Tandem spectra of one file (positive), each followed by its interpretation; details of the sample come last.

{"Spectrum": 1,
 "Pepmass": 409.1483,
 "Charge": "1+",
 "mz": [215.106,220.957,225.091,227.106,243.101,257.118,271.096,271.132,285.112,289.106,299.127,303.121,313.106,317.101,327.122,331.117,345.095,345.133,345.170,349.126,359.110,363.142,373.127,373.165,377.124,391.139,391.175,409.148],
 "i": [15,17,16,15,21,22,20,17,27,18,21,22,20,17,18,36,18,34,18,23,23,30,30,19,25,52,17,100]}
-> Likely formula C20H24O9 ([M+H]+, ion C20H25O9+). Retention time: 5.2 min.

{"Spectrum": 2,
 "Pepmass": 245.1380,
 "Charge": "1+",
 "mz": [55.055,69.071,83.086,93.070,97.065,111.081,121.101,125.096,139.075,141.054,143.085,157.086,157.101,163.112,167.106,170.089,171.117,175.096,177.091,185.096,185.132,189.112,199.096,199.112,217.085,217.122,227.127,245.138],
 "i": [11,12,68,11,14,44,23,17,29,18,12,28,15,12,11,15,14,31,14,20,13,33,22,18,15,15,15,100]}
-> Likely formula C12H20O5 ([M+H]+, ion C12H21O5+). Estimated probability 0.78. Retention time: 5.2 min.
Peaks: 55.055 C4H7+; 69.071 C5H9+; 83.086 C6H11+; 93.070 C7H9+; 97.065 C6H9O+; 111.081 C7H11O+; 121.101 C9H13+; 125.096 C8H13O+; 139.075 C8H11O2+; 141.054 C7H9O3+; 143.085 C11H11+; 157.086 C8H13O3+ (loss of C4H8O2); 163.112 C11H15O+ (loss of CH6O4); 167.106 C10H15O2+ (loss of C2H6O3); 175.096 C8H15O4+ (loss of C4H6O); 177.091 C11H13O2+ (loss of CH8O3); 189.112 C9H17O4+ (loss of C3H4O); 199.096 C10H15O4+ (loss of C2H6O); 227.127 C12H19O4+ (loss of H2O); 245.138 C12H21O5+ precursor

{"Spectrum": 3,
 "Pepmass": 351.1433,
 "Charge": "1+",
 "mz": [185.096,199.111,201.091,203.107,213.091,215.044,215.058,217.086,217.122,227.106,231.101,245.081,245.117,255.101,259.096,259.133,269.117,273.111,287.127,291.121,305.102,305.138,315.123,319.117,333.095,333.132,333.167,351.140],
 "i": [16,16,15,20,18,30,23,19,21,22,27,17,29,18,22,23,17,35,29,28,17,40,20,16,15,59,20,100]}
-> Mass differences fit 2 H2O to 315.123, CH2O2 to 305.138, C2H6O to 305.102, CH2O2 + H2O to 287.127. No confident formula. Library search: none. Retention time: 5.2 min.

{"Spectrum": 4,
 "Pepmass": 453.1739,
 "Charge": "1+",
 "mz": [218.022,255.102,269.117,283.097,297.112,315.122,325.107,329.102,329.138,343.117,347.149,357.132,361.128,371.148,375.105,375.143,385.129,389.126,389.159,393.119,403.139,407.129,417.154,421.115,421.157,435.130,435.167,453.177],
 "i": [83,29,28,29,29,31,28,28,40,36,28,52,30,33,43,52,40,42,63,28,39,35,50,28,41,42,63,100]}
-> Likely formula C22H28O10 ([M+H]+, ion C22H29O10+). Estimated probability 0.87. Retention time: 5.2 min.
Peaks: 218.022 C11H6O5+•; 255.102 C16H15O3+; 269.117 C17H17O3+; 315.122 C18H19O5+; 325.107 C19H17O5+; 343.117 C19H19O6+; 347.149 C19H23O6+; 361.128 C19H21O7+ (loss of C3H8O3); 385.129 C21H21O7+ (loss of CH8O3); 393.119 C19H21O9+ (loss of C3H8O); 403.139 C21H23O8+ (loss of CH6O2); 417.154 C22H25O8+ (loss of 2 H2O); 453.177 C22H29O10+ precursor

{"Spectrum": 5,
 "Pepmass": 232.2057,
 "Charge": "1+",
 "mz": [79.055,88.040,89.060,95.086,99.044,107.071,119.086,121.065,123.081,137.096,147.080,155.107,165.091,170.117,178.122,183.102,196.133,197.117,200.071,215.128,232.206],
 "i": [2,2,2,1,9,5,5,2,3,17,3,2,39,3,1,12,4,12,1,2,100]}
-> Low-mass fragments fit 119.086 C9H11+. No confident formula. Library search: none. Retention time: 5.3 min.

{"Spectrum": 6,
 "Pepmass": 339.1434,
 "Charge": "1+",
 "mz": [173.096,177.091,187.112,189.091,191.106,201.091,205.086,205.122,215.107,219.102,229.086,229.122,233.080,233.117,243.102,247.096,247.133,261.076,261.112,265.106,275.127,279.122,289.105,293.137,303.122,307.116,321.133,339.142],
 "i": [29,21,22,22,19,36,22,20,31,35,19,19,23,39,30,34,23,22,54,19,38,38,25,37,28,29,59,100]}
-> Mass differences fit 2 H2O to 303.122, C2H4O2 to 279.122, CH2O2 + H2O to 275.127, C6H10O5 to 177.091. Low-mass fragments fit 173.096 C12H13O+. No confident formula. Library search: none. Retention time: 5.3 min.

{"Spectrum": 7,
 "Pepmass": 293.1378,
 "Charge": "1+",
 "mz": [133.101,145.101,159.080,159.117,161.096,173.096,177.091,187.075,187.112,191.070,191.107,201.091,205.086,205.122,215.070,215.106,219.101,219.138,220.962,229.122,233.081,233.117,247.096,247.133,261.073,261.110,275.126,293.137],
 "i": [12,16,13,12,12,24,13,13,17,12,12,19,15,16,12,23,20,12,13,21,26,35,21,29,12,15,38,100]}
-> Mass differences fit CH2O2 to 247.133, C2H6O to 247.096, C2H4O2 to 233.117, CH2O2 + H2O to 229.122. Low-mass fragments fit 161.096 C11H13O+, 159.117 C12H15+, 159.080 C11H11O+, 145.101 C11H13+, 133.101 C10H13+. No confident formula. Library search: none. Retention time: 5.3 min.

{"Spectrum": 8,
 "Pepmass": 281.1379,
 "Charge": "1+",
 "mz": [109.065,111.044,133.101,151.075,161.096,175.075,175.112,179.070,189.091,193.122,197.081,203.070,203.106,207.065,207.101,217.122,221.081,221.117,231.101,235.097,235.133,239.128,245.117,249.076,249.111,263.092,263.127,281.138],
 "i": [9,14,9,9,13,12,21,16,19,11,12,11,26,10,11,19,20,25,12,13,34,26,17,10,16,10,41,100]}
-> Likely formula C15H20O5 ([M+H]+, ion C15H21O5+). Estimated probability 0.84. Retention time: 5.3 min.
Peaks: 109.065 C7H9O+; 111.044 C6H7O2+; 133.101 C10H13+; 151.075 C9H11O2+; 161.096 C11H13O+; 175.075 C11H11O2+; 175.112 C12H15O+; 179.070 C10H11O3+; 189.091 C12H13O2+ (loss of C3H8O3); 193.122 C12H17O2+ (loss of C3H4O3); 197.081 C10H13O4+ (loss of C5H8O); 203.070 C12H11O3+ (loss of C3H10O2); 203.106 C13H15O2+ (loss of C2H6O3); 207.065 C11H11O4+ (loss of C4H10O); 207.101 C12H15O3+ (loss of C3H6O2); 217.122 C14H17O2+ (loss of CH2O2 + H2O); 221.081 C12H13O4+ (loss of C3H8O); 221.117 C13H17O3+ (loss of C2H4O2); 231.101 C14H15O3+ (loss of CH6O2); 235.097 C13H15O4+ (loss of C2H6O); 235.133 C14H19O3+ (loss of CH2O2); 239.128 C13H19O4+ (loss of C2H2O); 245.117 C15H17O3+ (loss of 2 H2O); 263.127 C15H19O4+ (loss of H2O); 281.138 C15H21O5+ precursor

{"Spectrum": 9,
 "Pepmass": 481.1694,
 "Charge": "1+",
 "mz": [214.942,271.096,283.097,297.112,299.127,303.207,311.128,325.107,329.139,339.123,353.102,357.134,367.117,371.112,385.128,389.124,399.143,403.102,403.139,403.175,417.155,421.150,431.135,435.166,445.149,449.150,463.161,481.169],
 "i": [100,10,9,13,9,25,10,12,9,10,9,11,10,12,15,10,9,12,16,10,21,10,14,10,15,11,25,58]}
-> Mass differences fit 2 H2O to 445.149, CH2O2 + H2O to 417.155. No confident formula. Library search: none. Retention time: 5.4 min.

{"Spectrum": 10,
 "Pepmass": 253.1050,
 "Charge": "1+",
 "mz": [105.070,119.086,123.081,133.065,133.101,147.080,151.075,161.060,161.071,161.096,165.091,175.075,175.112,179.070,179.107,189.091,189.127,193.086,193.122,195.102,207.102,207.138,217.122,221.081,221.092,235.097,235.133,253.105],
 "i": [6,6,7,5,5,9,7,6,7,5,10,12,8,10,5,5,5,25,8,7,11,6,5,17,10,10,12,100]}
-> Best ion formula, uncertain: C11H18NaO5+. This ion alone may not settle the call. Estimated probability 0.88. Retention time: 5.4 min.
Peaks: 105.070 C8H9+; 119.086 C9H11+; 123.081 C8H11O+; 133.065 C9H9O+; 133.101 C10H13+; 147.080 C10H11O+; 151.075 C9H11O2+; 161.060 C10H9O2+ (loss of CH9NaO3); 161.096 C11H13O+ (loss of H5NaO4); 165.091 C10H13O2+ (loss of CH5NaO3); 175.075 C11H11O2+ (loss of H7NaO3); 179.070 C10H11O3+ (loss of CH7NaO2); 179.107 C11H15O2+ (loss of H3NaO3); 193.086 C11H13O3+ (loss of H5NaO2); 195.102 C11H15O3+ (loss of H3NaO2); 253.105 C11H18NaO5+ precursor

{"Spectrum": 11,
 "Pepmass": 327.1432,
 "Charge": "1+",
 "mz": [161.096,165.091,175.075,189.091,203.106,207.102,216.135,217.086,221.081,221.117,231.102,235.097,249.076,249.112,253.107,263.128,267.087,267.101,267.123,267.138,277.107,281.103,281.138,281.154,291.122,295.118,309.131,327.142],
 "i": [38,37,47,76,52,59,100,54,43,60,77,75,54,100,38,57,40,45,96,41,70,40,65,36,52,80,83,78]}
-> Likely formula C16H22O7 ([M+H]+, ion C16H23O7+). Estimated probability 0.83. Retention time: 5.4 min.
Peaks: 161.096 C11H13O+; 165.091 C10H13O2+; 175.075 C11H11O2+; 189.091 C12H13O2+; 203.106 C13H15O2+; 207.102 C12H15O3+; 217.086 C13H13O3+; 221.081 C12H13O4+; 221.117 C13H17O3+; 231.102 C14H15O3+ (loss of C2H8O4); 235.097 C13H15O4+ (loss of C3H8O3); 249.076 C13H13O5+ (loss of C3H10O2); 249.112 C14H17O4+ (loss of C2H6O3); 253.107 C13H17O5+ (loss of C3H6O2); 263.128 C15H19O4+ (loss of CH2O2 + H2O); 267.087 C13H15O6+ (loss of C3H8O); 267.123 C14H19O5+ (loss of C2H4O2); 277.107 C15H17O5+ (loss of CH6O2); 281.103 C14H17O6+ (loss of C2H6O); 281.138 C15H21O5+ (loss of CH2O2); 291.122 C16H19O5+ (loss of 2 H2O); 295.118 C15H19O6+ (loss of CH4O); 327.142 C16H23O7+ precursor

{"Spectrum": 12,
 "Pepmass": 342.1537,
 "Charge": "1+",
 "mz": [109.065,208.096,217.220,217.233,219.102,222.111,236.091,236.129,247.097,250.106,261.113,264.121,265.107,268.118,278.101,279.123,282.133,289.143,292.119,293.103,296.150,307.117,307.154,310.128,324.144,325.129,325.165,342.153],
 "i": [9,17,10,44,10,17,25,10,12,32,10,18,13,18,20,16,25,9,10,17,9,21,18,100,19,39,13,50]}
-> Mass differences fit NH3 to 325.129, CH4O to 310.128, H2O + NH3 to 307.117, C2H4O2 to 282.133. Low-mass fragments fit 109.065 C7H9O+. No confident formula. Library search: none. Retention time: 5.4 min.

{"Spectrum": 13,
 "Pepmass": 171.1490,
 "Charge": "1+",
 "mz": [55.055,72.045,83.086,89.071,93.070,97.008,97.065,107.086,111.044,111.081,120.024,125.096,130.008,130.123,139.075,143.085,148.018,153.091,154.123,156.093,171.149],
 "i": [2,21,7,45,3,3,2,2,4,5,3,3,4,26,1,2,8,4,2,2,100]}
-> The ion is C9H19N2O+. A better scan would help confirm this. Estimated probability 0.98. Retention time: 5.4 min.
Peaks: 72.045 C3H6NO+ (loss of C6H13N); 83.086 C6H11+ (loss of C3H8N2O); 89.071 C3H9N2O+ (loss of C6H10); 93.070 C7H9+ (loss of C2H10N2O); 97.065 C6H9O+ (loss of C3H10N2); 107.086 C8H11+ (loss of CH8N2O); 111.081 C7H11O+ (loss of C2H8N2); 125.096 C8H13O+ (loss of CH6N2); 130.123 C7H16NO+ (loss of C2H3N); 154.123 C9H16NO+ (loss of NH3); 171.149 C9H19N2O+ precursor

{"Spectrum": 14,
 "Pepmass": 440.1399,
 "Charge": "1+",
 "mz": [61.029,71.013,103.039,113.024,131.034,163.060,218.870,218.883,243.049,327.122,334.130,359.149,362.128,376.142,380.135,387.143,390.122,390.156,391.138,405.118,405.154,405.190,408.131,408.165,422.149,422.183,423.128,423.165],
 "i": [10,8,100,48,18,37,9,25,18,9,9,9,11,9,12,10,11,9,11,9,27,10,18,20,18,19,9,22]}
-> Low-mass fragments fit 131.034 C5H7O4+, 113.024 C5H5O3+, 103.039 C4H7O3+. No confident formula. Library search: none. Retention time: 5.5 min.

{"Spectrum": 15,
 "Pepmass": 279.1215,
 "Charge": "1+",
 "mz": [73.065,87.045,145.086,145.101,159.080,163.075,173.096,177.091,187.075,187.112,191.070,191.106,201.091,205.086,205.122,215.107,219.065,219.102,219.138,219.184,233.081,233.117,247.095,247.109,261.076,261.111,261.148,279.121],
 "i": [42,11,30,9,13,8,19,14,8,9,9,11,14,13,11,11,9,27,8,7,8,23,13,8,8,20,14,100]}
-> Mass differences fit H2O to 261.111, CH4O to 247.095, CH2O2 to 233.117, C2H4O2 to 219.102. Low-mass fragments fit 173.096 C12H13O+, 145.101 C11H13+, 145.086 C7H13O3+, 87.045 C4H7O2+. No confident formula. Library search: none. Retention time: 5.5 min.

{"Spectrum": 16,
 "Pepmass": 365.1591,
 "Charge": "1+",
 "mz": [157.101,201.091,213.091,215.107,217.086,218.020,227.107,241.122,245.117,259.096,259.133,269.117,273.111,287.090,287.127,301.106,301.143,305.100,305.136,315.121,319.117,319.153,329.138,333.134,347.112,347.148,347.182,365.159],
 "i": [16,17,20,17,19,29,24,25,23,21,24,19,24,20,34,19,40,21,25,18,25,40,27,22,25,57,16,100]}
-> Likely formula C19H24O7 ([M+H]+, ion C19H25O7+). Retention time: 5.5 min.

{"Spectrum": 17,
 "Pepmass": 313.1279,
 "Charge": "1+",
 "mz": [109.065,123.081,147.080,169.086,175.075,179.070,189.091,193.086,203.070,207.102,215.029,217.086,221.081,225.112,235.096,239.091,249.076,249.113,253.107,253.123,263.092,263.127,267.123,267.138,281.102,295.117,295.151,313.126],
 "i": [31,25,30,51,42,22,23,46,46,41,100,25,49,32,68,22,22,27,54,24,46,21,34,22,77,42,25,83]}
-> Mass differences fit H2O to 295.117, CH4O to 281.102, CH2O2 to 267.123, C2H4O2 to 253.107. Low-mass fragments fit 147.080 C10H11O+, 123.081 C8H11O+, 109.065 C7H9O+. No confident formula. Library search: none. Retention time: 5.6 min.

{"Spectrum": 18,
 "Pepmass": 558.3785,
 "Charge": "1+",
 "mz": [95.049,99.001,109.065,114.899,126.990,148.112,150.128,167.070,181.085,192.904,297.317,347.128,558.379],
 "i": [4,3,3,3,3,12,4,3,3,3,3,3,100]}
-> Low-mass fragments fit 150.128 C10H16N+, 148.112 C10H14N+, 109.065 C7H9O+, 95.049 C6H7O+. No confident formula. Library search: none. Retention time: 5.6 min.

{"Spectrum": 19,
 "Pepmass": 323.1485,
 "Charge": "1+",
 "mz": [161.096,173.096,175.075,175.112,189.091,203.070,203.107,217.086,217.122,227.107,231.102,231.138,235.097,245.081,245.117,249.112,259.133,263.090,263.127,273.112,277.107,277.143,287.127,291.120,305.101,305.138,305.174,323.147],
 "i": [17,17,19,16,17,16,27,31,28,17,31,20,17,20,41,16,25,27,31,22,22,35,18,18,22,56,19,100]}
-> Mass differences fit CH2O2 to 277.143, C2H6O to 277.107, C2H4O2 to 263.127, CH2O2 + H2O to 259.133. Low-mass fragments fit 173.096 C12H13O+, 161.096 C11H13O+. No confident formula. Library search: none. Retention time: 5.6 min.

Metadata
Source given for the study: environmental samples
Method: laboratory 8
Extract: PPL solid-phase extraction
Material: algae extract 5% in marine DOM
Data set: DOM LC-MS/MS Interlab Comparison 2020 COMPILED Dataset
